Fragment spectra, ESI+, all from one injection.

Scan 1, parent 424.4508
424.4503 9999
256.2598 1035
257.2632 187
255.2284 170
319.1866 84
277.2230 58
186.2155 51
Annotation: Ion formula probably C28H58NO+. Eluted at 658 s.

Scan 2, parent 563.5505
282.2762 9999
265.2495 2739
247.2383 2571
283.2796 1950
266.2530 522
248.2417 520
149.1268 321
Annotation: Ion formula C36H71N2O2+; adduct and structure open. Much of the strong signal is not assigned to this ion. Eluted at 682 s.

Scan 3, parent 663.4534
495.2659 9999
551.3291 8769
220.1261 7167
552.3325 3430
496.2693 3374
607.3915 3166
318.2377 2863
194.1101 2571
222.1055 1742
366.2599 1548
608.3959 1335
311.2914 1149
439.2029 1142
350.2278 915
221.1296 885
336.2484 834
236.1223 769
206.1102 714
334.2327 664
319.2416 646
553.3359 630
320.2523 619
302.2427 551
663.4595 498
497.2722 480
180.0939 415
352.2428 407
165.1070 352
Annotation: [M+H]+ of C42H63O4P; probably Tris(2,4-di-tert-butylphenyl)phosphate, CC(C)(C)c1ccc(OP(=O)(Oc2ccc(C(C)(C)C)cc2C(C)(C)C)Oc2ccc(C(C)(C)C)cc2C(C)(C)C)c(C(C)(C)C)c1 or a near isomer. Eluted at 690 s.

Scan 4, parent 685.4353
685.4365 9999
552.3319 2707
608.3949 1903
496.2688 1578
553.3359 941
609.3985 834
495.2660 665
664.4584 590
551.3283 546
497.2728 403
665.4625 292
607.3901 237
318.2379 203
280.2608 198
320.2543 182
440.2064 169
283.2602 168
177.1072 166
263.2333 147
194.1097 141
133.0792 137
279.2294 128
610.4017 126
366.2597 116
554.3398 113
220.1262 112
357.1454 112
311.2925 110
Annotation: Ion formula probably C42H63NaO4P+. This ion alone may not settle the call. Eluted at 707 s.

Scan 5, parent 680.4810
551.3288 9999 <C34H48O4P+ (C8H19N lost)>
607.3919 8515 <C38H56O4P+ (C4H11N lost)>
495.2658 4453 <C30H40O4P+ (C12H27N lost)>
608.3951 3518
552.3325 3386
663.4545 2585 <C42H64O4P+ (NH3 lost)>
496.2691 1382
664.4582 1154
553.3356 752
609.3983 645
366.2598 572
439.2018 320
665.4617 319
Annotation: Likely Tris(2,4-di-tert-butylphenyl)phosphate, CC(C)(C)c1ccc(OP(=O)(Oc2ccc(C(C)(C)C)cc2C(C)(C)C)Oc2ccc(C(C)(C)C)cc2C(C)(C)C)c(C(C)(C)C)c1 (C42H63O4P, [M+NH4]+). Likely class: Organic phosphoric acids and derivatives. (p = 0.80). Eluted at 708 s.
Ranked candidates for C42H63O4P [M+NH4]+: Tris(2,4-di-tert-butylphenyl)phosphate, CC(C)(C)c1ccc(OP(=O)(Oc2ccc(C(C)(C)C)cc2C(C)(C)C)Oc2ccc(C(C)(C)C)cc2C(C)(C)C)c(C(C)(C)C)c1 (0.80); something else (0.20)

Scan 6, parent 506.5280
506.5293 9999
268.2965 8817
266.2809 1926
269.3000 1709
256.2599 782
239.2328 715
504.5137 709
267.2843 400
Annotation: Ion formula probably C34H68NO+. Much of the strong signal is not assigned to this ion. Eluted at 716 s.

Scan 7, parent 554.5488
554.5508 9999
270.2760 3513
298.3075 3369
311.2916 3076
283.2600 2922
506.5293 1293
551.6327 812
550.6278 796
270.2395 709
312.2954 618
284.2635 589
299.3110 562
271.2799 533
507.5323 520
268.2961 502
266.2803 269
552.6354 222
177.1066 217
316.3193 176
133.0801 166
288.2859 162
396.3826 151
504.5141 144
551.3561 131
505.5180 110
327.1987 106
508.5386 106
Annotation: Ion formula C35H72NO3+; adduct and structure open. Eluted at 718 s.

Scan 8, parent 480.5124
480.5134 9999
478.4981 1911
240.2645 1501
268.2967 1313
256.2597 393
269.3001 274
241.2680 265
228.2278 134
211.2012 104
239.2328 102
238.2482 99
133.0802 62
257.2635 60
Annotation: Ion formula probably C32H66NO+. Eluted at 752 s.

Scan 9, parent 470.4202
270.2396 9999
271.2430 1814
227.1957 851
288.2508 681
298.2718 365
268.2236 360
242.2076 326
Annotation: Ion formula C28H56NO4+; adduct and structure open. Much of the strong signal is not assigned to this ion. Eluted at 791 s.

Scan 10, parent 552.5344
506.5294 9999 <C34H68NO+ (CH2O2 lost)>
507.5328 3715
268.2965 3420
550.6287 1659
269.3003 725
508.5360 629
Annotation: Likely formula C35H69NO3 ([M+H]+, ion C35H70NO3+). (p = 0.79). Eluted at 797 s.

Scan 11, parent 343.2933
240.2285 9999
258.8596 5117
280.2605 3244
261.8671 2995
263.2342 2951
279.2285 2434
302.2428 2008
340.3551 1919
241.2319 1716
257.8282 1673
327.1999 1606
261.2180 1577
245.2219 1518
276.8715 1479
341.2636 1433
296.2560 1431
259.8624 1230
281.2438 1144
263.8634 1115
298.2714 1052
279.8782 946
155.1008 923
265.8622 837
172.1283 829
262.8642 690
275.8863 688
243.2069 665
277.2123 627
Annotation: Ion formula probably C19H39N2O3+. Much of the strong signal is not assigned to this ion. Eluted at 859 s.

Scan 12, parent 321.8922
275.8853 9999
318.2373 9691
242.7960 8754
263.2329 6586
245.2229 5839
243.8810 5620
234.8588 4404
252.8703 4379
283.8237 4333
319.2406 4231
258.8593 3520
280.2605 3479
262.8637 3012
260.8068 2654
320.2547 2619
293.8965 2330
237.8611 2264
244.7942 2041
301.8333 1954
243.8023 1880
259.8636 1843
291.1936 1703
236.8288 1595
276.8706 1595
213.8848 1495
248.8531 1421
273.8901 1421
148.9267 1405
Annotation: Likely inorganic or metal-containing ion. (p = 0.80). Eluted at 863 s.

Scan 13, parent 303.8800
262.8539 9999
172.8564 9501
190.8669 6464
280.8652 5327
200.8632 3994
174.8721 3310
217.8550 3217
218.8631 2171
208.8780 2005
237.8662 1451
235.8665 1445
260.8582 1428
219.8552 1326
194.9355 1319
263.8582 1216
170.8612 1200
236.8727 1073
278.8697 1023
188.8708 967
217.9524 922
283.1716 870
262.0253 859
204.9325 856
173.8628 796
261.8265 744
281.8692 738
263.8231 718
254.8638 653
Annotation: Likely inorganic or metal-containing ion. (p = 0.80). Eluted at 868 s.

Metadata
Sample origin: Aspergillus fumigatus
Mass spectrometer: impact II
Medium: YPD
Strain: CBS144.89
Title: Aspergillus fumigatus CBS144.89 in different media
Keywords: Aspergillus fumigatus, Aspergillus, Aspergillus nidulans FGSC A4
